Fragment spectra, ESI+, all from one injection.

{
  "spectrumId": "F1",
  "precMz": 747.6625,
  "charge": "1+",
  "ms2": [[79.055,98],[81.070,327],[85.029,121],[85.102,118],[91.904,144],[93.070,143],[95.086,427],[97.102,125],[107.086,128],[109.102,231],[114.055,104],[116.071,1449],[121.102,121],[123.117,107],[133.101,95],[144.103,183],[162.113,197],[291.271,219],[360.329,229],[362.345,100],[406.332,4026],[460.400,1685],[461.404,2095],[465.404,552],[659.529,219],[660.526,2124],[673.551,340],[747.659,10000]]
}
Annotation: Low-mass fragments fit 116.071 C5H10NO2+, 109.102 C8H13+, 95.086 C7H11+, 81.070 C6H9+. No confident formula. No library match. Elutes at 12.9 min.

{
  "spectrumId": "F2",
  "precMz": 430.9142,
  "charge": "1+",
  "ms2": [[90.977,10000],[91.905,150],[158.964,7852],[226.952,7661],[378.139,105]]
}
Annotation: Likely inorganic or metal-containing ion. (p = 0.80). Elutes at 13.2 min.

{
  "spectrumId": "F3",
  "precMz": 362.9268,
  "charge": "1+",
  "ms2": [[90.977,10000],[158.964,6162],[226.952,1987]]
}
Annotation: Likely inorganic or metal-containing ion. (p = 0.80). Elutes at 13.2 min.

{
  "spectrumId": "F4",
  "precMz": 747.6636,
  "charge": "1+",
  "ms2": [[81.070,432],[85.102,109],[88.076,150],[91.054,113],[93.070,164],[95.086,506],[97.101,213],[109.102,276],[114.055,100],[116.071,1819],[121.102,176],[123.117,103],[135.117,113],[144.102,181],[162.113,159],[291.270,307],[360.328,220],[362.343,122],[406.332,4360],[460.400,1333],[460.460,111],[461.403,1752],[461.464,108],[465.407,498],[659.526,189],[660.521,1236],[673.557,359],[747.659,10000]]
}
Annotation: Low-mass fragments fit 116.071 C5H10NO2+, 109.102 C8H13+, 95.086 C7H11+, 81.070 C6H9+. No confident formula. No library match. Elutes at 13.2 min.

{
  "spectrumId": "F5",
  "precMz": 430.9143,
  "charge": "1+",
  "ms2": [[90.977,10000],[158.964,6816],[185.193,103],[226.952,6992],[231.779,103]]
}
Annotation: Likely inorganic or metal-containing ion. (p = 0.80). Elutes at 13.0 min.

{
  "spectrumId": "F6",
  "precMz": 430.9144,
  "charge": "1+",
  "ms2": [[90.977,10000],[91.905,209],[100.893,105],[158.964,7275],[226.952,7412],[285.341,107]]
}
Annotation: Likely inorganic or metal-containing ion. (p = 0.80). Elutes at 13.1 min.

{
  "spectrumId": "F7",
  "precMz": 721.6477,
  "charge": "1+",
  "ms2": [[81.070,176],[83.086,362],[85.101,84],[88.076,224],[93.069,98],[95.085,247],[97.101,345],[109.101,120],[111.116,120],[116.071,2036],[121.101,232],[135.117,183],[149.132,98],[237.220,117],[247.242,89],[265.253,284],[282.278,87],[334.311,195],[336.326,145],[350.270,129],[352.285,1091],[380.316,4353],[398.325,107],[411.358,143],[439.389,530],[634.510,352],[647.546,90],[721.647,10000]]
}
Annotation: Low-mass fragments fit 121.101 C9H13+, 116.071 C5H10NO2+, 97.101 C7H13+, 95.085 C7H11+, 88.076 C4H10NO+, 83.086 C6H11+. Formula candidates: C44H85N2O5+ (95% of fragment height). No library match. Elutes at 13.2 min.

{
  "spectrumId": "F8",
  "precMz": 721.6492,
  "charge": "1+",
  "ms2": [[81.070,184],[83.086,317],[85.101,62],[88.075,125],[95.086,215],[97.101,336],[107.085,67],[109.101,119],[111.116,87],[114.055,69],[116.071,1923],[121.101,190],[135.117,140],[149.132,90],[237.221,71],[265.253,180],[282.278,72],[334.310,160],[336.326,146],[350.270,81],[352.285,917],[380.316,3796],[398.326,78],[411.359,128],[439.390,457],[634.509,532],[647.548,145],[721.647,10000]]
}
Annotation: Low-mass fragments fit 121.101 C9H13+, 116.071 C5H10NO2+, 97.101 C7H13+, 95.086 C7H11+, 83.086 C6H11+. No confident formula. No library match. Elutes at 12.9 min.

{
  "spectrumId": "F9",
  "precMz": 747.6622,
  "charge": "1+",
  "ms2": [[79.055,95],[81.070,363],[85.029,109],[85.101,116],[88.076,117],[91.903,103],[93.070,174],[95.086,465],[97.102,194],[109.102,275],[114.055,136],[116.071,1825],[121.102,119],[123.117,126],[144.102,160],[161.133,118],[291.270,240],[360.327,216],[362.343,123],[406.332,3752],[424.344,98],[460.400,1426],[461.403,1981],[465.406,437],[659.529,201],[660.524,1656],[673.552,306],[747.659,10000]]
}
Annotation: Low-mass fragments fit 116.071 C5H10NO2+, 109.102 C8H13+, 97.102 C7H13+, 95.086 C7H11+, 81.070 C6H9+. No confident formula. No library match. Elutes at 13.0 min.

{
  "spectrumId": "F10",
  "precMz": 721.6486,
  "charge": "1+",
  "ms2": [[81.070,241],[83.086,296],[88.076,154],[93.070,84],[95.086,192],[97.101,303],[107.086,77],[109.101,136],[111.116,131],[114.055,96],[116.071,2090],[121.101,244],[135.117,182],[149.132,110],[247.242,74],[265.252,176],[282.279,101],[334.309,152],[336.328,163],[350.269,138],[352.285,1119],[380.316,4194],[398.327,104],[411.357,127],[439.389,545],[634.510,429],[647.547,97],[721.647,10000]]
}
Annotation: Low-mass fragments fit 121.101 C9H13+, 116.071 C5H10NO2+, 97.101 C7H13+, 83.086 C6H11+, 81.070 C6H9+. No confident formula. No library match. Elutes at 13.0 min.

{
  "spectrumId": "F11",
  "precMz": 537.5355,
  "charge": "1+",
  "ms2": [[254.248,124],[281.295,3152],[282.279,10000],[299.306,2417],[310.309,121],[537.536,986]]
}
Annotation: Fragments: 282.279 C18H36NO+, 281.295 C18H37N2+. Likely N-[2-(hexadecanoylamino)ethyl]hexadecanamide, CCCCCCCCCCCCCCCC(=O)NCCNC(=O)CCCCCCCCCCCCCCC or a close isomer (C34H68N2O2, [M+H]+). Class: Fatty Acyls. (p = 0.73). Elutes at 13.2 min.
Chance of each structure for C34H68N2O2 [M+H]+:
N-[2-(hexadecanoylamino)ethyl]hexadecanamide, CCCCCCCCCCCCCCCC(=O)NCCNC(=O)CCCCCCCCCCCCCCC (73%)
2-hexyl-N-[2-(2-hexyldecanoylamino)ethyl]decanamide, CCCCCCCCC(CCCCCC)C(=O)NCCNC(=O)C(CCCCCC)CCCCCCCC (4%)
none of these (23%)

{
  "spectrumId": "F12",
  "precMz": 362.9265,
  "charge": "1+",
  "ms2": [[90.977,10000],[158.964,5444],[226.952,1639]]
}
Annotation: Likely salt cluster ion: C5H5O10Na6+. (p = 0.94). Elutes at 13.0 min.

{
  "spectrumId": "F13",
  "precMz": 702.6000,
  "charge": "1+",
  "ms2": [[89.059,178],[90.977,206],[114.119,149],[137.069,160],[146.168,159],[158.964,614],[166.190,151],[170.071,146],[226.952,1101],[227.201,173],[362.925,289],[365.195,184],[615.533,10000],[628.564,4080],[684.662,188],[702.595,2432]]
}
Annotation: Formula candidates: C44H80NO5+ (55% of fragment height). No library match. Elutes at 13.0 min.

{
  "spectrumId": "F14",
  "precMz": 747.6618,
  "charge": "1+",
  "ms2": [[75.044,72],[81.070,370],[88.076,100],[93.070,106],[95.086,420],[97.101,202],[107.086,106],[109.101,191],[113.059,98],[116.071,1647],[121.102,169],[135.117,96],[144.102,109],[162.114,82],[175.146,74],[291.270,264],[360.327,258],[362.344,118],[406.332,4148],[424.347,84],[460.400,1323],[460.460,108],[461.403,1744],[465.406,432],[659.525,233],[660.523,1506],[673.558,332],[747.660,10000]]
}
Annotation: Low-mass fragments fit 116.071 C5H10NO2+, 95.086 C7H11+, 81.070 C6H9+. No confident formula. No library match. Elutes at 13.1 min.

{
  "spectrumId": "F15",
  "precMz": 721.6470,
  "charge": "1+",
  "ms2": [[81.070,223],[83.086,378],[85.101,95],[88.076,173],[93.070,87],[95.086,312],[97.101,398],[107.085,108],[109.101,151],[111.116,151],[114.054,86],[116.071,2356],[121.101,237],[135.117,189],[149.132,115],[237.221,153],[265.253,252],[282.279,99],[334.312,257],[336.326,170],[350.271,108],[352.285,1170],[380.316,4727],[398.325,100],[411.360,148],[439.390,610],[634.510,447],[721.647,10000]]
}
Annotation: Low-mass fragments fit 121.101 C9H13+, 116.071 C5H10NO2+, 97.101 C7H13+, 95.086 C7H11+, 83.086 C6H11+. Formula candidates: C44H85N2O5+ (95% of fragment height). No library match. Elutes at 13.1 min.

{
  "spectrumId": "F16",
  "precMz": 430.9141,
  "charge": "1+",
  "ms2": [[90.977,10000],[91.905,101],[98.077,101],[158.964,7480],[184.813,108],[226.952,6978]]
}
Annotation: Likely inorganic or metal-containing ion. (p = 0.80). Elutes at 13.2 min.

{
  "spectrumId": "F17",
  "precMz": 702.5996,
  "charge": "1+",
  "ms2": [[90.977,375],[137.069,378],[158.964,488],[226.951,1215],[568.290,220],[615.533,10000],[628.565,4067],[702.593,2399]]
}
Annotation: Formula candidates: C44H80NO5+ (67% of fragment height). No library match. Elutes at 13.1 min.

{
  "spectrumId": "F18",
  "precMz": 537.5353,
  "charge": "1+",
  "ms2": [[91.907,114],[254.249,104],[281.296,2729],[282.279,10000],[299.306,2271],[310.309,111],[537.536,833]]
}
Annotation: Likely N-[2-(hexadecanoylamino)ethyl]hexadecanamide, CCCCCCCCCCCCCCCC(=O)NCCNC(=O)CCCCCCCCCCCCCCC or a close isomer (C34H68N2O2, [M+H]+). (p = 0.73). Elutes at 13.3 min.
Chance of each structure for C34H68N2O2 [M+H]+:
N-[2-(hexadecanoylamino)ethyl]hexadecanamide, CCCCCCCCCCCCCCCC(=O)NCCNC(=O)CCCCCCCCCCCCCCC (73%)
2-hexyl-N-[2-(2-hexyldecanoylamino)ethyl]decanamide, CCCCCCCCC(CCCCCC)C(=O)NCCNC(=O)C(CCCCCC)CCCCCCCC (4%)
none of these (23%)

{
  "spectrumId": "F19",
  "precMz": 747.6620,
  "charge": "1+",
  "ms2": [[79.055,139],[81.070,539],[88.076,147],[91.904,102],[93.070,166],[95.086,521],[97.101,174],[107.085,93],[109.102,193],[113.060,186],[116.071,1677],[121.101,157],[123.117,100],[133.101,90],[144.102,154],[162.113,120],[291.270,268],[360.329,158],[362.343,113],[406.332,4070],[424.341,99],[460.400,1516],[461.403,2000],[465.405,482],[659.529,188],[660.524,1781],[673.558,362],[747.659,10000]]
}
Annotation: Low-mass fragments fit 116.071 C5H10NO2+, 95.086 C7H11+, 81.070 C6H9+. No confident formula. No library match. Elutes at 13.0 min.

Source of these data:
MS platform: Q Exactive
Run type: blank
Project: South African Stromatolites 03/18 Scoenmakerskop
